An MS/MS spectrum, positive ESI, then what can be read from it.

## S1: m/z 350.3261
57.0699 <20> (C4H9+), 67.0543 <23> (C5H7+), 69.0699 <19> (C5H9+), 71.0856 <22> (C5H11+), 81.0698 <41> (C6H9+), 93.0699 <16> (C7H9+), 95.0855 <25> (C7H11+), 105.0697 <32> (C8H9+), 107.0856 <16> (C8H11+), 121.1013 <16> (C9H13+), 151.0966 <15> (C6H15O4+ (loss of C13H29N)), 226.1798 <17>, 229.1240 <70>, 229.1403 <24>, 235.2057 <21>, 333.2789 <100>, 333.3003 <18> (C19H41O4+ (loss of NH3))
-> Best ion formula, uncertain: C19H44NO4+. The call may need more than this one scan. Collision energy 30.
Chance of each structure for C19H40O4 [M+NH4]+: 2-[2-(2-tridecoxyethoxy)ethoxy]ethanol, CCCCCCCCCCCCCOCCOCCOCCO 0.38; something else 0.62
